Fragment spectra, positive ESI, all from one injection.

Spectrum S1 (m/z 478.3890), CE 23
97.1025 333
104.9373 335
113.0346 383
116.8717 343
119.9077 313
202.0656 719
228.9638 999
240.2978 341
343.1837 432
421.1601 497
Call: Tentative composition C29H52NO4+. This scan alone may not settle the call. Some main peaks are unassigned, so the spectrum may be mixed. The spectrum may be mixed. Elutes at 17.8 min.

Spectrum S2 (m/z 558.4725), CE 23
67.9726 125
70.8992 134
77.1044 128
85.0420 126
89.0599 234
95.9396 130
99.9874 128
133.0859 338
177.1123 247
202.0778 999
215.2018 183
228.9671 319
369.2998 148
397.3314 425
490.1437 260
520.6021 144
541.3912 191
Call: Ion formula C32H64NO6+; adduct and structure open. This scan alone may not settle the call. Elutes at 17.8 min.

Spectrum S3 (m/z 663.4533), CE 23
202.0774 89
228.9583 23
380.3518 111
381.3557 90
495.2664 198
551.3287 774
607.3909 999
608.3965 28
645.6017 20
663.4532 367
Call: Likely Tris(2,4-di-tert-butylphenyl)phosphate, CC(C)(C)c1ccc(OP(=O)(Oc2ccc(C(C)(C)C)cc2C(C)(C)C)Oc2ccc(C(C)(C)C)cc2C(C)(C)C)c(C(C)(C)C)c1 (C42H63O4P, [M+H]+). Likely class: Organic phosphoric acids and derivatives. (p = 0.78). Elutes at 17.8 min.
Candidates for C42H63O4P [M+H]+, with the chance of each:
  Tris(2,4-di-tert-butylphenyl)phosphate, CC(C)(C)c1ccc(OP(=O)(Oc2ccc(C(C)(C)C)cc2C(C)(C)C)Oc2ccc(C(C)(C)C)cc2C(C)(C)C)c(C(C)(C)C)c1 (78%)
  other (22%)
Peak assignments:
  495.2664 C30H40O4P+
  551.3287 C34H48O4P+
  607.3909 C38H56O4P+ (C4H8 lost)
  663.4532 C42H64O4P+ (precursor)

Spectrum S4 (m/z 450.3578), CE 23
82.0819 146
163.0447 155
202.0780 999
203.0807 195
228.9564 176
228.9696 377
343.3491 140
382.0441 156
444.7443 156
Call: Tentative composition C27H48NO4+. This scan alone may not settle the call. Some main peaks are unassigned, so the spectrum may be mixed. Elutes at 17.8 min.

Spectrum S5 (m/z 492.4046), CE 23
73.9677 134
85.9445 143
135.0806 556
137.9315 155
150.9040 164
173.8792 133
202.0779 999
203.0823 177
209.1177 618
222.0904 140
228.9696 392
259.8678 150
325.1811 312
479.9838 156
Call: Tentative composition C30H54NO4+. This scan alone may not settle the call. Elutes at 17.9 min.

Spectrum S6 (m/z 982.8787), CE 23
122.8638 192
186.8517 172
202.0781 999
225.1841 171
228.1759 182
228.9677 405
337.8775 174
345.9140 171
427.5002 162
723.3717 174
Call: Likely formula C63H112O6 ([M+NH4]+, ion C63H116NO6+). Some main peaks are unassigned, so the spectrum may be mixed. Elutes at 17.9 min.

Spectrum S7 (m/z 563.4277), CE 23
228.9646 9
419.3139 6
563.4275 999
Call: Tentative composition C32H60NaO6+. Elutes at 17.9 min.

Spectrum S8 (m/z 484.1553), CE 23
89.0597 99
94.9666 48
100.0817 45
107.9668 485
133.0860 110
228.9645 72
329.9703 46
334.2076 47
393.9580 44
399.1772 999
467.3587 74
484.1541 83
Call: No confident formula. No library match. The spectrum may be mixed. Elutes at 17.9 min.

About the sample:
Organism or sample type: Homo sapiens
MS platform: Thermo Orbitrap Exploris 240
Preparation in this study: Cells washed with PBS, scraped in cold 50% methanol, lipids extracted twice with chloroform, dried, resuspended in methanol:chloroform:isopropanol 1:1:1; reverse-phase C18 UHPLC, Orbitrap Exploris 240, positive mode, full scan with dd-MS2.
Run details: strain: HFF-hTERT fibroblasts; material: cultured fibroblast cells; treatment: mock infection; time: 48 hours post infection; sample source: Primary human fibroblast cells (HFF)
Dataset: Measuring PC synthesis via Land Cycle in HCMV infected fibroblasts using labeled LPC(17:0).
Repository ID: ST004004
